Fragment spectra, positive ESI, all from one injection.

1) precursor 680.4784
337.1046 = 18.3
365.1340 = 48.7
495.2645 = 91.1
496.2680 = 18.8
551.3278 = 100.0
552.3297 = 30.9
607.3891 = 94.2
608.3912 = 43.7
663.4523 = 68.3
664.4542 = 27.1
Likely Tris(2,4-di-tert-butylphenyl)phosphate, CC(C)(C)c1ccc(OP(=O)(Oc2ccc(C(C)(C)C)cc2C(C)(C)C)Oc2ccc(C(C)(C)C)cc2C(C)(C)C)c(C(C)(C)C)c1 (C42H63O4P, [M+NH4]+). Class: Organic phosphoric acids and derivatives. (p = 0.79). Retention 12.6 min.
Chance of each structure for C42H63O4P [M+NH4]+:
  0.79 Tris(2,4-di-tert-butylphenyl)phosphate, CC(C)(C)c1ccc(OP(=O)(Oc2ccc(C(C)(C)C)cc2C(C)(C)C)Oc2ccc(C(C)(C)C)cc2C(C)(C)C)c(C(C)(C)C)c1
  0.21 none of these
Assigned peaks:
  663.4523 C42H64O4P+ (loss of NH3)
  607.3891 C38H56O4P+ (loss of C4H11N)
  551.3278 C34H48O4P+
  495.2645 C30H40O4P+

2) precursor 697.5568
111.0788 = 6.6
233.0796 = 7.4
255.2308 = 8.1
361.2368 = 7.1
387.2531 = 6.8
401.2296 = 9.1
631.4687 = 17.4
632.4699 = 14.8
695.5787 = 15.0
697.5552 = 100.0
No annotation. Retention 12.3 min.

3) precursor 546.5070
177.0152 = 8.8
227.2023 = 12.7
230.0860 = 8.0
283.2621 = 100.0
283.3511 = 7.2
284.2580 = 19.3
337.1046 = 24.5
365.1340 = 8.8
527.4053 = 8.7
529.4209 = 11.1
Likely formula C32H64O5 ([M+NH4]+, ion C32H68NO5+). This scan alone may not settle the call. (p = 0.85). Retention 12.4 min.
Chance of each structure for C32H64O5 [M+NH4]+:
  0.38 2-[2-(2-decoxyethoxy)ethoxy]ethyl hexadecanoate, CCCCCCCCCCCCCCCC(=O)OCCOCCOCCOCCCCCCCCCC
  0.62 none of these
Assigned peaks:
  284.2580 C17H34NO2+
  283.2621 C18H35O2+

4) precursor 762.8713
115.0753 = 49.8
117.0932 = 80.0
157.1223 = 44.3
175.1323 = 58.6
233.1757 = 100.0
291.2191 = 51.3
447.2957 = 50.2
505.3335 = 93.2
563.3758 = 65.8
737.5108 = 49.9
Small ions: 157.1223 C9H17O2+, 115.0753 C6H11O2+. Retention 13.0 min.

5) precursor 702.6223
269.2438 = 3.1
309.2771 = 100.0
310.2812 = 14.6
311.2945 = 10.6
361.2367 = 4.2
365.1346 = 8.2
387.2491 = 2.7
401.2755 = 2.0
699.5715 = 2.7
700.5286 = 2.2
Ion formula probably C41H84NO7+. (p = 0.55). Retention 11.9 min.
Assigned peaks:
  311.2945 C20H39O2+
  309.2771 C20H37O2+

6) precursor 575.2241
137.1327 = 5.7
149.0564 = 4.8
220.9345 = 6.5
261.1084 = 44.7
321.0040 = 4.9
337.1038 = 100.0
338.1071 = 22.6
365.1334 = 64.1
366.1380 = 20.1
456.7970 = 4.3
Likely formula C31H36O9 ([M+Na]+, ion C31H36NaO9+). (p = 0.78). Retention 13.3 min.
Assigned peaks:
  365.1334 C20H22NaO5+
  337.1038 C18H18NaO5+
  261.1084 C13H18NaO4+
  149.0564 C7H10NaO2+
  137.1327 C10H17+

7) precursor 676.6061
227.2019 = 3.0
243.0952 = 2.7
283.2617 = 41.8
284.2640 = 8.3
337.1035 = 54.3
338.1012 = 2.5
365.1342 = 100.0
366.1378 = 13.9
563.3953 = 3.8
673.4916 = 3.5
Ion formula probably C39H82NO7+. Retention 12.0 min.

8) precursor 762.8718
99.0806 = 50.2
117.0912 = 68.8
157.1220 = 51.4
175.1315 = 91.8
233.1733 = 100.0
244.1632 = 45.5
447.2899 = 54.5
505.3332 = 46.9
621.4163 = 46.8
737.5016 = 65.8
Small ions: 157.1220 C9H17O2+, 117.0912 C6H13O2+, 99.0806 C6H11O+. Retention 13.0 min.

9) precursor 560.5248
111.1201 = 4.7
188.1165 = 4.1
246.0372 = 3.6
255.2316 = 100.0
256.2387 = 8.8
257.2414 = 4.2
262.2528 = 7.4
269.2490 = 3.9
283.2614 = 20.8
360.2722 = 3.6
Likely formula C33H66O5 ([M+NH4]+, ion C33H70NO5+). (p = 0.78). Retention 13.0 min.
Chance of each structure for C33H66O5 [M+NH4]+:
  0.11 CCCCCCCCCCCCCOCCOCCOCCOC(=O)CCCCCCCCCCCCC (in silico)
  0.89 none of these
Assigned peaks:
  283.2614 C18H35O2+
  262.2528 C18H32N+
  255.2316 C16H31O2+

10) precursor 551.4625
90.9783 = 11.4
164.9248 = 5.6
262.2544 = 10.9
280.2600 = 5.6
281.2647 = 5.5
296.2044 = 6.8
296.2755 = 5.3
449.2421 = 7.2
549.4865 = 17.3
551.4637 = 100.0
Ion formula probably C32H64NaO5+. This ion alone may not settle the call. Retention 12.4 min.

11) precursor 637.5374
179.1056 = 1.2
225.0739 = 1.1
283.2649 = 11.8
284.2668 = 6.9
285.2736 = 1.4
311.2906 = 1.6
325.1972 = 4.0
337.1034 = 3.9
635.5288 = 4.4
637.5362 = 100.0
Ion formula probably C39H73O6+. This scan alone may not settle the call. Retention 12.1 min.

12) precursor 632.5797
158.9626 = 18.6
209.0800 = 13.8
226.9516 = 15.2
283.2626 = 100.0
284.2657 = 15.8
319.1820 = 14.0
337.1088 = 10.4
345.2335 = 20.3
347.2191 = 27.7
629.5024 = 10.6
The ion is C37H78NO6+. This scan alone may not settle the call. Retention 12.6 min.

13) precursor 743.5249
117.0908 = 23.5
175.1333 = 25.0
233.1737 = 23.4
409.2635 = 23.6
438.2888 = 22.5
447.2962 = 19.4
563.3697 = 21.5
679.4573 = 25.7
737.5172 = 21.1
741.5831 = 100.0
Small ions: 117.0908 C6H13O2+. Retention 12.2 min.

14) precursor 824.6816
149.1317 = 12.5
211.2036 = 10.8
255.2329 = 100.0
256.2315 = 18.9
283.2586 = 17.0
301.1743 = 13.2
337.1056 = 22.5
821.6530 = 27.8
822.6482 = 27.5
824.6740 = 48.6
Small ions: 149.1317 C11H17+. Retention 11.9 min.

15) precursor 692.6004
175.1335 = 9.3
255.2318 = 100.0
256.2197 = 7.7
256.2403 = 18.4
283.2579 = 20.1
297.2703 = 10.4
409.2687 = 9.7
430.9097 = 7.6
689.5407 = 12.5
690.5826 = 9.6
Tentative formulas, best first: C39H82NO8+, score 0.20. Retention 12.8 min.

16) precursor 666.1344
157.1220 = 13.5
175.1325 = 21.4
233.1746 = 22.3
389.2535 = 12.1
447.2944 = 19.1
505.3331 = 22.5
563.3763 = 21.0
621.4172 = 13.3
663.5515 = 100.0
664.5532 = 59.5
Small ions: 157.1220 C9H17O2+. Retention 12.2 min.

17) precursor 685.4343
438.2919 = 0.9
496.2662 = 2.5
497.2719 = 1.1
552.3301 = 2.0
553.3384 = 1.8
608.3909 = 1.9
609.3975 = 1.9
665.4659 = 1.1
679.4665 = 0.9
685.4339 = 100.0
Ion formula probably C42H63NaO4P+. This ion alone may not settle the call. Retention 12.6 min.

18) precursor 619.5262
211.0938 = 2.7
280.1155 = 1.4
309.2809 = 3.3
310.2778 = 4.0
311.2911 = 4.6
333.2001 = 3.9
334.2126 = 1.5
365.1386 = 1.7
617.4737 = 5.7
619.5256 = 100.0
Ion formula probably C39H71O5+. This scan alone may not settle the call. Retention 12.3 min.

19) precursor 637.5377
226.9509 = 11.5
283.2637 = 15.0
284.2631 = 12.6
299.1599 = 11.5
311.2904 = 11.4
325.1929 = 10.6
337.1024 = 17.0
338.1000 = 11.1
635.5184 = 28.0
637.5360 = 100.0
Not annotated. Retention 12.7 min.

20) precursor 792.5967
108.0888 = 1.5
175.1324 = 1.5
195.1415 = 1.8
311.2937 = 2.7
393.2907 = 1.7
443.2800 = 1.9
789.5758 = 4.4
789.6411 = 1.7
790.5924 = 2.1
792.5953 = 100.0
The ion is C44H83NNaO9+. This ion alone may not settle the call. Retention 12.1 min.

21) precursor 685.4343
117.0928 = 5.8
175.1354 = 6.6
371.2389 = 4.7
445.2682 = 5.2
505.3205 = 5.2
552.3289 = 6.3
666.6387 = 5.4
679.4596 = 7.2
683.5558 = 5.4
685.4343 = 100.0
The ion is C42H63NaO4P+. This ion alone may not settle the call. Retention 12.6 min.

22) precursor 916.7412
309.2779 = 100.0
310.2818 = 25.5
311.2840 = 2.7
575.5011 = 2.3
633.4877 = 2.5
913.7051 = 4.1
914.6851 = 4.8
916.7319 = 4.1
Ion formula probably C52H102NO11+. (p = 0.65). Retention 12.9 min.
Chance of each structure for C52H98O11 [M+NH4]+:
  0.22 CCCCCCCCC=CCCCCCCCC(=O)OCCOCCOCCOCCOCCOCCOCCOCCOC(=O)CCCCCCCC=CCCCCCCCC (in silico)
  0.78 none of these
Assigned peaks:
  916.7319 C52H102NO11+ (precursor)
  309.2779 C20H37O2+

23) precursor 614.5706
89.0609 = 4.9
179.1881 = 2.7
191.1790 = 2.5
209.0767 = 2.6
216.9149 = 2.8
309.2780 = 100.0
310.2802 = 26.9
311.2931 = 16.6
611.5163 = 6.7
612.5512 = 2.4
Likely formula C37H72O5 ([M+NH4]+, ion C37H76NO5+). (p = 0.79). Retention 12.7 min.
Assigned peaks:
  311.2931 C20H39O2+
  309.2780 C20H37O2+

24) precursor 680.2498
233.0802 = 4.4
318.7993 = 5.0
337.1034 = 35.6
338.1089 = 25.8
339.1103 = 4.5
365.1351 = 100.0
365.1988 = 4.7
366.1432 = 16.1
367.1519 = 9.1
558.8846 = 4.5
Tentative formulas, best first: C25H47NO18P+, score 0.20. Retention 13.7 min.

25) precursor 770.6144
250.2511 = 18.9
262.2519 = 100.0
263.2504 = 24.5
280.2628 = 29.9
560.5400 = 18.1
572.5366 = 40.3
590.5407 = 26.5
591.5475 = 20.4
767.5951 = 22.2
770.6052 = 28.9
Probably HexCer 38:2;O3, C44H83NO9, as [M+H]+. (p = 0.75). Retention 11.9 min.
Assigned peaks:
  770.6052 C44H84NO9+ (precursor)
  591.5475 C42H71O+
  590.5407 C42H70O+•
  572.5366 C38H70NO2+
  560.5400 C37H70NO2+
  280.2628 C18H34NO+
  262.2519 C18H32N+
  250.2511 C17H32N+

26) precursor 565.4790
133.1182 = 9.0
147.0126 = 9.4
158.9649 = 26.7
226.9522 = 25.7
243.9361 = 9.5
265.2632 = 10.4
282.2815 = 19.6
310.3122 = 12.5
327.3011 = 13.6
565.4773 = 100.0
Ion formula probably C33H66NaO5+. This ion alone may not settle the call. Much of the strong signal is not assigned to this ion. Retention 12.8 min.

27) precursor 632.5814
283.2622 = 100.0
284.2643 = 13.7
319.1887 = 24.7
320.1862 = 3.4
Tentatively CCCCCCCCCCCCCCCC(=O)OCCOCCOCCOCCOCCCCCCCCCCCCC or a related isomer (C37H74O6, [M+NH4]+). (p = 0.52). Retention 12.1 min.
Chance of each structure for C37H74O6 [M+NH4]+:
  0.39 CCCCCCCCCCCCCCCC(=O)OCCOCCOCCOCCOCCCCCCCCCCCCC
  0.61 none of these
Assigned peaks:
  283.2622 C18H35O2+

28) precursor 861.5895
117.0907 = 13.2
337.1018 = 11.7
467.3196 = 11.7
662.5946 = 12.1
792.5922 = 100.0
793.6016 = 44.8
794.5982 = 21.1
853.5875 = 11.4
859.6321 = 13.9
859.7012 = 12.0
Small ions: 117.0907 C6H13O2+. Retention 11.9 min.

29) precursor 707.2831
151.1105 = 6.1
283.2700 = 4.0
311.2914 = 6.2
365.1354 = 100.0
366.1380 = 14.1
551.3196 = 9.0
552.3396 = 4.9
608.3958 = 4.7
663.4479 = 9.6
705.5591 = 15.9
Ion formula probably C40H44NaO10+. This scan alone may not settle the call. (p = 0.78). Retention 12.8 min.
Assigned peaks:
  151.1105 C10H15O+

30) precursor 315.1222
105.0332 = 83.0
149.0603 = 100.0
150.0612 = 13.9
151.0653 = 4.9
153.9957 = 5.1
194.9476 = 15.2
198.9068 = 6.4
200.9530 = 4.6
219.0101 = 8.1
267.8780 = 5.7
The ion is C18H19O5+. This scan alone may not settle the call. Retention 13.4 min.

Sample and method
Organism: Homo sapiens
MS platform: maXis
Study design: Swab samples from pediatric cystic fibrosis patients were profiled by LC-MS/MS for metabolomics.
Clinical group: pediatric cystic fibrosis
Method: maXis LC-MS/MS
Study: Pediatric CF samples
